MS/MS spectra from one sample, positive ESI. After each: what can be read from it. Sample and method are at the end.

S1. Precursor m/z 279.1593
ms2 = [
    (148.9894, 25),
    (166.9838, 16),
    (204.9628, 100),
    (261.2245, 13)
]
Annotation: Composition C16H23O4+; not identified further. A better scan would help confirm this. Much of the strong signal is not assigned to this ion. It comes off at 2698 s.

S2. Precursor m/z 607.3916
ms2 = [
    (439.2033, 5, "C26H32O4P+"),
    (495.2656, 100, "C30H40O4P+"),
    (551.3287, 62, "C34H48O4P+ (C4H8 lost)"),
    (607.3910, 10, "precursor")
]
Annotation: Best ion formula, uncertain: C38H56O4P+. It comes off at 2699 s.
Candidates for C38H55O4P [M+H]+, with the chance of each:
CC(C)(C)c1ccc(OP(=O)(Oc2ccc(C(C)(C)C)cc2C(C)(C)C)Oc2ccc(C(C)(C)C)cc2C(C)(C)C)cc1 (in silico) (14%)
not listed (86%)

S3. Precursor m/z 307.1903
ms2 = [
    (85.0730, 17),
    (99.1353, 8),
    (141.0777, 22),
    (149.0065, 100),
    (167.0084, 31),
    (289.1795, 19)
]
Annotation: Composition C18H27O4+; not identified further. A better scan would help confirm this. Much of the strong signal is not assigned to this ion. It comes off at 2705 s.

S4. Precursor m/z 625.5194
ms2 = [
    (91.0539, 24, "C7H7+"),
    (93.0698, 29, "C7H9+"),
    (95.0854, 45, "C7H11+"),
    (97.1011, 14, "C7H13+"),
    (105.0696, 22, "C8H9+"),
    (107.0855, 18, "C8H11+"),
    (109.1010, 29, "C8H13+"),
    (117.0699, 12, "C9H9+"),
    (119.0856, 26, "C9H11+"),
    (121.1012, 28, "C9H13+"),
    (123.1163, 15, "C9H15+"),
    (131.0856, 7, "C10H11+"),
    (133.1009, 17, "C10H13+"),
    (135.1169, 20, "C10H15+"),
    (145.1008, 13, "C11H13+"),
    (147.1174, 10, "C11H15+"),
    (149.1330, 12, "C11H17+"),
    (163.1485, 9, "C12H19+"),
    (203.1801, 22, "C15H23+"),
    (265.2546, 9),
    (339.2891, 100, "C21H39O3+"),
    (625.5200, 39, "precursor")
]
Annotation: Best ion formula, uncertain: C41H69O4+. A better scan would help confirm this. It comes off at 2711 s.

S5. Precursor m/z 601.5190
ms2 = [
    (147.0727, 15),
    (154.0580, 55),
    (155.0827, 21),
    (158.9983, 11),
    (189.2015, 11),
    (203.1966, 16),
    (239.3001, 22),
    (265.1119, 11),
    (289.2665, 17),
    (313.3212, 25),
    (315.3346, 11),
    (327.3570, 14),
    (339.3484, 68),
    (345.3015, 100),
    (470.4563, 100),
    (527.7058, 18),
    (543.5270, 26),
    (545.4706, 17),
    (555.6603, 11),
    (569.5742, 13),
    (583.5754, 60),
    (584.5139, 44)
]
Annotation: Best ion formula, uncertain: C39H69O4+. A better scan would help confirm this. Much of the strong signal is not assigned to this ion. It comes off at 2713 s.

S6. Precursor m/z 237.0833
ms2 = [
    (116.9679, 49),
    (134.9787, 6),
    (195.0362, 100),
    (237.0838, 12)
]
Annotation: Likely calcium adduct ion: CaC8H21O3S+. It comes off at 2714 s.

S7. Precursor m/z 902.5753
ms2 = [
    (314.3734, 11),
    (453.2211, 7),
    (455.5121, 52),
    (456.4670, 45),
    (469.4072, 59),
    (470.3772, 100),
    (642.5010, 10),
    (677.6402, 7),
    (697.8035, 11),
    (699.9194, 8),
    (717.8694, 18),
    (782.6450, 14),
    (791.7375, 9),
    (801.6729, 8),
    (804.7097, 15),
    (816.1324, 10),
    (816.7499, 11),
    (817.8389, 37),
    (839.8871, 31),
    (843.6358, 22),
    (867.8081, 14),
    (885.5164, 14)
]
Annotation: Best ion formula, uncertain: C47H85NO13P+. Much of the strong signal is not assigned to this ion. It comes off at 2716 s.

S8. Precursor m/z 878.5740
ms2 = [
    (183.9830, 8),
    (261.8962, 5),
    (287.0284, 8),
    (437.7898, 4),
    (571.2946, 5),
    (578.4816, 5),
    (596.1157, 10),
    (604.7031, 5),
    (654.9484, 7),
    (672.4603, 5, "C36H67NO8P+"),
    (679.6038, 4),
    (693.4866, 8),
    (724.6714, 4),
    (750.1970, 4),
    (791.5782, 100, "C43H84O10P+ (C2HNO3 lost)"),
    (792.6227, 11),
    (793.7762, 16),
    (814.5934, 4),
    (818.8011, 23),
    (834.5129, 4),
    (860.5070, 16),
    (861.6863, 16)
]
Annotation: Tentatively the lipid PI 36:3 (C45H81O13P, [M+NH4]+). This ion alone may not settle the call. It comes off at 2717 s.

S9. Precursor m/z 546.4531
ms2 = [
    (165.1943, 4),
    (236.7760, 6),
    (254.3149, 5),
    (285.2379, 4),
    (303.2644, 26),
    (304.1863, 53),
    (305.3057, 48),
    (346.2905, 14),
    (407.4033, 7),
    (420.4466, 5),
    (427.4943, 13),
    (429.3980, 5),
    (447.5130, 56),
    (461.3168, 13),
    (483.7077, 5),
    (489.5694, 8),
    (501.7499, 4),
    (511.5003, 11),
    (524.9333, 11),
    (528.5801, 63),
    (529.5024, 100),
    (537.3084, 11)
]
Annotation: Best ion formula, uncertain: C34H60NO4+. A better scan would help confirm this. Much of the strong signal is not assigned to this ion. It comes off at 2731 s.

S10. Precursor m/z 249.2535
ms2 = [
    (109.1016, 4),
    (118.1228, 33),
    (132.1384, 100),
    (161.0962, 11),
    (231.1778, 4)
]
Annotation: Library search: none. No formula scored well. By mass alone: 132.1384 C7H18NO+, 118.1228 C6H16NO+. It comes off at 2732 s.

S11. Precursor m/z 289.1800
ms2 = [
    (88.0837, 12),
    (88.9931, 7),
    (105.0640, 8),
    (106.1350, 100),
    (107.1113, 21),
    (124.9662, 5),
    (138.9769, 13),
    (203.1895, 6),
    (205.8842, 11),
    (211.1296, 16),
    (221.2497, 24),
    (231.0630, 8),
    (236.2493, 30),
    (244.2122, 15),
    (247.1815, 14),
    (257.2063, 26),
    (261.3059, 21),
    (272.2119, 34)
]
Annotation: Best ion formula, uncertain: C18H25O3+. This ion alone may not settle the call. Much of the strong signal is not assigned to this ion. It comes off at 2736 s.

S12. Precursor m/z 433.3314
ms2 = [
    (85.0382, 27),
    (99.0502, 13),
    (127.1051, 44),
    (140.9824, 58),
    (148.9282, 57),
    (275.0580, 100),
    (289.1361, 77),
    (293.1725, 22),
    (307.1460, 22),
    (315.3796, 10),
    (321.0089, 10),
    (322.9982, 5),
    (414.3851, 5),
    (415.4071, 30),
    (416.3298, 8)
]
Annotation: Best ion formula, uncertain: C27H45O4+. Much of the strong signal is not assigned to this ion. It comes off at 2739 s.

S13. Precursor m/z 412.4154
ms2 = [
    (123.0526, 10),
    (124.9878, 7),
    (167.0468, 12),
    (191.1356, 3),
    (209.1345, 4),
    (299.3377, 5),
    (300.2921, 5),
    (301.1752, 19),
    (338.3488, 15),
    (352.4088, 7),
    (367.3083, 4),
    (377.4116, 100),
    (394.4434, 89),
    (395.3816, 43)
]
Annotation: Best ion formula, uncertain: C26H54NO2+. A better scan would help confirm this. Much of the strong signal is not assigned to this ion. It comes off at 2740 s.

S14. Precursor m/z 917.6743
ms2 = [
    (469.3996, 53, "C27H53N2O4+"),
    (470.3936, 100),
    (471.4074, 61)
]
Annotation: Best ion formula, uncertain: C53H94N2O8P+. A better scan would help confirm this. It comes off at 2745 s.

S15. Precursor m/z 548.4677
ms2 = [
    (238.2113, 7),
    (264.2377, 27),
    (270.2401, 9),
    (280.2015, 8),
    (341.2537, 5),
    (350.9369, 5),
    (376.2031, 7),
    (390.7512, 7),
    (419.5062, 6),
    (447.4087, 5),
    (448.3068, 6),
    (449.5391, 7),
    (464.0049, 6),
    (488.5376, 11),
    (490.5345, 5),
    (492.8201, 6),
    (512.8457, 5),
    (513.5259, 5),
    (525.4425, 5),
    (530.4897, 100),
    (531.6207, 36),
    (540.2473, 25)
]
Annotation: Best ion formula, uncertain: C34H62NO4+. A better scan would help confirm this. Much of the strong signal is not assigned to this ion. It comes off at 2748 s.

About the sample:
Sample origin: Homo sapiens
MS platform: LTQ Orbitrap Velos
Study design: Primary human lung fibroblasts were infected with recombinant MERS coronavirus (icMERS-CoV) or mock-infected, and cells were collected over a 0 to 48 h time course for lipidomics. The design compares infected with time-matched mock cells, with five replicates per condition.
Time: 0 h
Treatment: icMERS-CoV infection
Material: primary lung fibroblasts
Method: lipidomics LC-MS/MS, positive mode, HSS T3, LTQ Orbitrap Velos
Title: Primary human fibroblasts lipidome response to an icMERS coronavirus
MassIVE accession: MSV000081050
